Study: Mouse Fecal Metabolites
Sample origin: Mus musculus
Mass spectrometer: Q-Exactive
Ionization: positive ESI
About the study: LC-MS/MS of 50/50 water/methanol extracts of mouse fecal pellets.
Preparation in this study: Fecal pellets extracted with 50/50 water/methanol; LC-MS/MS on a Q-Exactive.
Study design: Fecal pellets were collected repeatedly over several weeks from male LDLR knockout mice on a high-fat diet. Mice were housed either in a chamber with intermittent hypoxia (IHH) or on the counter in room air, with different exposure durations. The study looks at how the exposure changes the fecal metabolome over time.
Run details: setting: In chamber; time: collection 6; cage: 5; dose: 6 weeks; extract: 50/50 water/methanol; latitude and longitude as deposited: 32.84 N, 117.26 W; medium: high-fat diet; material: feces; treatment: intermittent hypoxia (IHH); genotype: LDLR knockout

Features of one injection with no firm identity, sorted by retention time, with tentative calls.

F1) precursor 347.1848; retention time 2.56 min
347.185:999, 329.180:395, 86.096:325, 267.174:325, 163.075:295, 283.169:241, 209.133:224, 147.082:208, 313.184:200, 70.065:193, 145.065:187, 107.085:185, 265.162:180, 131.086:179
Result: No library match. No confident formula. Losses from the precursor: CH2O2 + H2O to 283.169. Small ions: 131.086 C10H11+, 107.085 C8H11+, 86.096 C5H12N+, 70.065 C4H8N+.

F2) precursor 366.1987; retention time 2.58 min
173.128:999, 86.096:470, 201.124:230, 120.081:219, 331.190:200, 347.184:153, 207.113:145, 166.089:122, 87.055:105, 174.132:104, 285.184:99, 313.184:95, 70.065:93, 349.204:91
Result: Tentatively Ser-Ile-Phe, CCC(C)C(NC(=O)C(N)CO)C(=O)NC(Cc1ccccc1)C(=O)O or a related isomer (C18H27N3O5, [M+H]+). Confidence 0.52.
Peaks: 347.184: C18H25N3O4+• | 331.190: C18H25N3O3+• | 207.113: C11H15N2O2+ | 201.124: C9H17N2O3+ | 173.128: C8H17N2O2+ | 120.081: C8H10N+ | 87.055: C3H7N2O+ | 86.096: C5H12N+ | 70.065: C4H8N+
Chance of each structure for C18H27N3O5 [M+H]+: Leu-Ser-Phe, CC(C)CC(N)C(=O)NC(CO)C(=O)NC(Cc1ccccc1)C(=O)O (0.04) | Ser-Phe-Ile, CCC(C)C(NC(=O)C(Cc1ccccc1)NC(=O)C(N)CO)C(=O)O (0.03) | Ser-Ile-Phe, CCC(C)C(NC(=O)C(N)CO)C(=O)NC(Cc1ccccc1)C(=O)O (0.03) | other (0.90)

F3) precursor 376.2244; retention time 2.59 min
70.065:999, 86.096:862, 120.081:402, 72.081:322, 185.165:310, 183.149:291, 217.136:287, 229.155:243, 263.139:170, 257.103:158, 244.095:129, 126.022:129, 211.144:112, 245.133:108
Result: Likely formula C20H29N3O4 ([M+H]+, ion C20H30N3O4+). Confidence 0.72.
Peaks: 263.139: C14H19N2O3+ | 245.133: C19H17+ | 229.155: C11H21N2O3+ | 211.144: C11H19N2O2+ | 185.165: C10H21N2O+ | 183.149: C10H19N2O+ | 120.081: C8H10N+ | 86.096: C5H12N+ | 72.081: C4H10N+ | 70.065: C4H8N+

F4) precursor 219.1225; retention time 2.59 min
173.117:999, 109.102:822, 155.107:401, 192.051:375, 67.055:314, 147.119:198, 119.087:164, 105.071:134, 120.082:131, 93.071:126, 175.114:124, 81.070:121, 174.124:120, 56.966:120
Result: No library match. No confident formula. Losses from the precursor: CH2O2 to 173.117, CH2O2 + H2O to 155.107. Small ions: 120.082 C8H10N+, 105.071 C8H9+, 93.071 C7H9+, 81.070 C6H9+, 67.055 C5H7+.

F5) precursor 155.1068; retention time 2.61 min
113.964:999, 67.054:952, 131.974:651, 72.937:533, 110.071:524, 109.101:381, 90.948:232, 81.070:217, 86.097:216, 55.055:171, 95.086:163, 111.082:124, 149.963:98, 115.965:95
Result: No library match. No confident formula. Losses from the precursor: CH2O2 to 109.101, C2H4O2 to 95.086. Small ions: 109.101 C8H13+, 95.086 C7H11+, 86.097 C5H12N+, 81.070 C6H9+, 67.054 C5H7+, 55.055 C4H7+.

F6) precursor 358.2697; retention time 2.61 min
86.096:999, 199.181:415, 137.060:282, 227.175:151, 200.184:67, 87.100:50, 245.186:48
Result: Likely formula C18H35N3O4 ([M+H]+, ion C18H36N3O4+). Confidence 0.96.
Peaks: 245.186: C12H25N2O3+ | 227.175: C12H23N2O2+ | 199.181: C11H23N2O+ | 137.060: C8H9O2+ | 86.096: C5H12N+
Chance of each structure for C18H35N3O4 [M+H]+: Leu-leu-leu, CC(C)CC(N)C(=O)NC(CC(C)C)C(=O)NC(CC(C)C)C(=O)O (0.15) | Ile-Ile-Ile, CCC(C)C(N)C(=O)NC(C(=O)NC(C(=O)O)C(C)CC)C(C)CC (0.04) | other (0.81)

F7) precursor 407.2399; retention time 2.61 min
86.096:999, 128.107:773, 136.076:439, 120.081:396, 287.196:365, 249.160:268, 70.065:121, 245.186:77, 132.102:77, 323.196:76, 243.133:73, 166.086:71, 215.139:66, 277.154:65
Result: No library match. No confident formula. Small ions: 120.081 C8H10N+, 86.096 C5H12N+, 70.065 C4H8N+.

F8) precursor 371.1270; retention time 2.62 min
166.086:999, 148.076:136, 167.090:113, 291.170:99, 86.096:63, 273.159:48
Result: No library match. Ranked ion formulas (unconfirmed): C16H23N2O6S+, score 0.38. Small ions: 86.096 C5H12N+.

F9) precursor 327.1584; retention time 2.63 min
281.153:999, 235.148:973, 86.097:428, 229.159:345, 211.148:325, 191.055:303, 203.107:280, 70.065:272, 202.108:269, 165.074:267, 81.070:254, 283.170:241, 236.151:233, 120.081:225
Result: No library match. Ranked ion formulas (unconfirmed): C12H27N2O6S+, score 0.14. Losses from the precursor: CO2 to 283.170, CH2O2 to 281.153. Small ions: 120.081 C8H10N+, 86.097 C5H12N+, 81.070 C6H9+, 70.065 C4H8N+.

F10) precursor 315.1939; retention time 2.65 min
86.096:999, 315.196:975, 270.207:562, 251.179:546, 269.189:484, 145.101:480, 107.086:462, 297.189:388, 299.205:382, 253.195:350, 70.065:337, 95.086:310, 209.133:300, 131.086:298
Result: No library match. No confident formula. Losses from the precursor: CH2O2 to 269.189, CH2O2 + H2O to 251.179. Small ions: 145.101 C11H13+, 131.086 C10H11+, 107.086 C8H11+, 95.086 C7H11+, 86.096 C5H12N+, 70.065 C4H8N+.

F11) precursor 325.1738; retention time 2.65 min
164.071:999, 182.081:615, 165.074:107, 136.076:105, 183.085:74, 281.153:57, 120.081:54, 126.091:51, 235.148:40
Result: Best ion formula, uncertain: C16H25N2O5+. The call may need more than this one scan. Confidence 0.67.
Peaks: 182.081: C9H12NO3+ | 164.071: C9H10NO2+ | 136.076: C8H10NO+ | 126.091: C7H12NO+ | 120.081: C8H10N+

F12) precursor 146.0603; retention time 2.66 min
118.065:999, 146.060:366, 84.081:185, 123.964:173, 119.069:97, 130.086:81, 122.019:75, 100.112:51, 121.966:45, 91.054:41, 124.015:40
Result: Ion formula C9H8NO+; adduct and structure open. A better scan would help confirm this. Confidence 0.95.
Peaks: 146.060: C9H8NO+ precursor | 118.065: C8H8N+ (loss of CO) | 91.054: C7H7+ (loss of C2HNO)

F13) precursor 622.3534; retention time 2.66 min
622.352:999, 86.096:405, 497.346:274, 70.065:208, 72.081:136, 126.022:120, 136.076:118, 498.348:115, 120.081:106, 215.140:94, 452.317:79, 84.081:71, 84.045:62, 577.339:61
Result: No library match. No confident formula. Small ions: 120.081 C8H10N+, 86.096 C5H12N+, 84.081 C5H10N+, 84.045 C4H6NO+, 72.081 C4H10N+, 70.065 C4H8N+.

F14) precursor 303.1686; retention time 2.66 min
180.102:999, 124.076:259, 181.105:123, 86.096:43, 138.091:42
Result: Best ion formula, uncertain: C17H23N2O3+. Confidence 0.53.
Peaks: 180.102: C10H14NO2+ | 138.091: C8H12NO+ | 124.076: C7H10NO+ | 86.096: C5H12N+

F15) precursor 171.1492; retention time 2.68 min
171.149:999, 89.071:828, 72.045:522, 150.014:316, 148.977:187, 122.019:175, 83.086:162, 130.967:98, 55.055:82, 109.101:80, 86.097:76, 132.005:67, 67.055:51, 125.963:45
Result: [M+H]+ of C9H18N2O; best candidate, uncertain: 3-Cyclohexyl-1,1-dimethylurea, CN(C)C(=O)NC1CCCCC1. Confidence 0.61.
Peaks: 171.149: C9H19N2O+ precursor | 109.101: C8H13+ (loss of CH6N2O) | 89.071: C3H9N2O+ (loss of C6H10) | 86.097: C5H12N+ (loss of C4H7NO) | 83.086: C6H11+ (loss of C3H8N2O) | 72.045: C3H6NO+ (loss of C6H13N) | 67.055: C5H7+ | 55.055: C4H7+
Chance of each structure for C9H18N2O [M+H]+: 3-Cyclohexyl-1,1-dimethylurea, CN(C)C(=O)NC1CCCCC1 (0.61) | other (0.39)

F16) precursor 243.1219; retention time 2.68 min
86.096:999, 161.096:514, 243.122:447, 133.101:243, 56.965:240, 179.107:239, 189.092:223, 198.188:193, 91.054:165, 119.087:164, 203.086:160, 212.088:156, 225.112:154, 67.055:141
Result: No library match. No confident formula. Losses from the precursor: H2O to 225.112, CH2O2 + H2O to 179.107. Small ions: 133.101 C10H13+, 91.054 C7H7+, 86.096 C5H12N+, 67.055 C5H7+.

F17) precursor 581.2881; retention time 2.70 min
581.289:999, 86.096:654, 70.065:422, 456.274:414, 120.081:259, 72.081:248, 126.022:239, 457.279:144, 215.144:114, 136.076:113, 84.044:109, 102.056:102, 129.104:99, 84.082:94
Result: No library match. No confident formula. Small ions: 136.076 C8H10NO+, 120.081 C8H10N+, 102.056 C4H8NO2+, 86.096 C5H12N+, 84.082 C5H10N+, 84.044 C4H6NO+, 72.081 C4H10N+, 70.065 C4H8N+.

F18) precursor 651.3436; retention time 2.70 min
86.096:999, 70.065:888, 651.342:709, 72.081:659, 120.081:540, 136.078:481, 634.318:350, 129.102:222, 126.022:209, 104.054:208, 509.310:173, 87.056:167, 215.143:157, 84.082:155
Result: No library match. No confident formula. Losses from the precursor: NH3 to 634.318. Small ions: 120.081 C8H10N+, 87.056 C3H7N2O+, 86.096 C5H12N+, 84.082 C5H10N+, 72.081 C4H10N+, 70.065 C4H8N+.

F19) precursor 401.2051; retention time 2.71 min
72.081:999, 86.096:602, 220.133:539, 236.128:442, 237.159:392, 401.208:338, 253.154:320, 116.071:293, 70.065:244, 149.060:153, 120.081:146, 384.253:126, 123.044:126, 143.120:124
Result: Likely formula C22H28N2O5 ([M+H]+, ion C22H29N2O5+). Confidence 0.87.
Peaks: 401.208: C22H29N2O5+ precursor | 253.154: C13H21N2O3+ | 237.159: C13H21N2O2+ | 236.128: C13H18NO3+ | 220.133: C13H18NO2+ | 149.060: C9H9O2+ | 123.044: C7H7O2+ | 120.081: C8H10N+ | 116.071: C5H10NO2+ | 86.096: C5H12N+ | 72.081: C4H10N+ | 70.065: C4H8N+
Chance of each structure for C22H28N2O5 [M+H]+: O=C(CCc1ccc(O)cc1)NCCCCNC(=O)CCc1ccc(O)c(O)c1 (in silico) (0.22) | other (0.78)

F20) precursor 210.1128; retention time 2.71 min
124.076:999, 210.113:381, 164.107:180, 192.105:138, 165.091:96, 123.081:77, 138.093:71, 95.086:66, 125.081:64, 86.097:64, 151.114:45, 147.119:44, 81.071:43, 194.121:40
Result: Likely formula C11H15NO3 ([M+H]+, ion C11H16NO3+). Confidence 0.83.
Peaks: 210.113: C11H16NO3+ precursor | 165.091: C10H13O2+ (loss of CH3NO) | 164.107: C10H14NO+ (loss of CH2O2) | 124.076: C7H10NO+ (loss of C4H6O2) | 123.081: C8H11O+ (loss of C3H5NO2) | 95.086: C7H11+ | 86.097: C5H12N+ | 81.071: C6H9+

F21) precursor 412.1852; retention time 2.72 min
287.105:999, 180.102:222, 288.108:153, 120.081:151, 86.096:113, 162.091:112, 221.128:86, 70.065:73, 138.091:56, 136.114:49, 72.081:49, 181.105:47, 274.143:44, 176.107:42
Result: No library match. No confident formula. Small ions: 120.081 C8H10N+, 86.096 C5H12N+, 70.065 C4H8N+.

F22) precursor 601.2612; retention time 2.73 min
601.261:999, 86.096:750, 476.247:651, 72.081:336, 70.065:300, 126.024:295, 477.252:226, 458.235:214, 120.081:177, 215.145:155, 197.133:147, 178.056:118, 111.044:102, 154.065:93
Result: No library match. No confident formula. Small ions: 120.081 C8H10N+, 86.096 C5H12N+, 72.081 C4H10N+, 70.065 C4H8N+.

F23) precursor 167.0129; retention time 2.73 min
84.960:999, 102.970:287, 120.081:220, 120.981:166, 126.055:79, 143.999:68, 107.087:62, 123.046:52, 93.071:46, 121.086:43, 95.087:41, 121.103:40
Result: Probably not a sample metabolite as such: calcium adduct ion, CaC5H7N2O2+. A better scan would help confirm this. Confidence 0.84.

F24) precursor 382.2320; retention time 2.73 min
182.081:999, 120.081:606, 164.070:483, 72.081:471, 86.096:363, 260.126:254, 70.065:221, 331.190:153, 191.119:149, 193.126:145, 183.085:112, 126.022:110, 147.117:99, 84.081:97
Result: Best ion formula, uncertain: C19H32N3O5+. Another ion of the same compound would help confirm this. Confidence 0.62.
Peaks: 331.190: C18H25N3O3+• | 191.119: C11H15N2O+ | 182.081: C9H12NO3+ | 164.070: C9H10NO2+ | 147.117: C11H15+ | 120.081: C8H10N+ | 86.096: C5H12N+ | 84.081: C5H10N+ | 72.081: C4H10N+ | 70.065: C4H8N+

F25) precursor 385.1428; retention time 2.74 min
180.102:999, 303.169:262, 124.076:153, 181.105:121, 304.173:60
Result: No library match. Ranked ion formulas (unconfirmed): C17H25N2O6S+, score 0.23.

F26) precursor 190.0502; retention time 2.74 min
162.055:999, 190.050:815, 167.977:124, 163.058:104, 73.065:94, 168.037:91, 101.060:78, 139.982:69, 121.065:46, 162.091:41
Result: Likely formula C10H7NO3 ([M+H]+, ion C10H8NO3+). A better scan would help confirm this. Confidence 0.91.
Peaks: 190.050: C10H8NO3+ precursor | 162.055: C9H8NO2+ (loss of CO)
Chance of each structure for C10H7NO3 [M+H]+: Kynurenic acid, O=C(O)c1cc(=O)c2ccccc2[nH]1 (0.44) | 8-hydroxy-2-quinolinecarboxylic acid, O=C(O)c1ccc2cccc(O)c2n1 (0.10) | 7-hydroxyquinoline-2-carboxylic acid, O=C(O)c1ccc2ccc(O)cc2n1 (0.03) | other (0.43)

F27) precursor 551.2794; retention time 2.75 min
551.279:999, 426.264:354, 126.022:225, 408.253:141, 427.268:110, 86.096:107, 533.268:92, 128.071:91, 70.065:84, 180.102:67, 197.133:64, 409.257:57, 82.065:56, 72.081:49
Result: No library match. No confident formula. Losses from the precursor: H2O to 533.268. Small ions: 86.096 C5H12N+, 82.065 C5H8N+, 72.081 C4H10N+, 70.065 C4H8N+.

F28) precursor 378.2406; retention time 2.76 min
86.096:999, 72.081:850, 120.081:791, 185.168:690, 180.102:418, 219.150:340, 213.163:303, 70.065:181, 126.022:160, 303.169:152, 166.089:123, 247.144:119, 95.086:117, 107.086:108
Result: Tentatively Val-Ile-Phe, CCC(C)C(NC(=O)C(N)C(C)C)C(=O)NC(Cc1ccccc1)C(=O)O or a related isomer (C20H31N3O4, [M+H]+). Confidence 0.52.
Peaks: 303.169: C17H23N2O3+ (loss of C3H9NO) | 247.144: C14H19N2O2+ | 219.150: C13H19N2O+ | 213.163: C16H21+ | 180.102: C10H14NO2+ | 120.081: C8H10N+ | 107.086: C8H11+ | 95.086: C7H11+ | 86.096: C5H12N+ | 72.081: C4H10N+ | 70.065: C4H8N+
Chance of each structure for C20H31N3O4 [M+H]+: Val-Leu-Phe, CC(C)CC(NC(=O)C(N)C(C)C)C(=O)NC(Cc1ccccc1)C(=O)O (0.19) | Val-Ile-Phe, CCC(C)C(NC(=O)C(N)C(C)C)C(=O)NC(Cc1ccccc1)C(=O)O (0.08) | other (0.73)

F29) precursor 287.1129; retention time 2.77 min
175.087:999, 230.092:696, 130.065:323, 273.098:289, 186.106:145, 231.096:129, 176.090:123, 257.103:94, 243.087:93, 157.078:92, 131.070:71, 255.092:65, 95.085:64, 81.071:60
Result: Best ion formula, uncertain: C14H15N4O3+. Confidence 0.88.
Peaks: 273.098: C13H13N4O3+ (loss of CH2) | 257.103: C13H13N4O2+ (loss of CH2O) | 243.087: C12H11N4O2+ (loss of C2H4O) | 230.092: C12H12N3O2+ (loss of C2H3NO) | 175.087: C10H11N2O+ | 130.065: C9H8N+ | 95.085: C7H11+ | 81.071: C6H9+
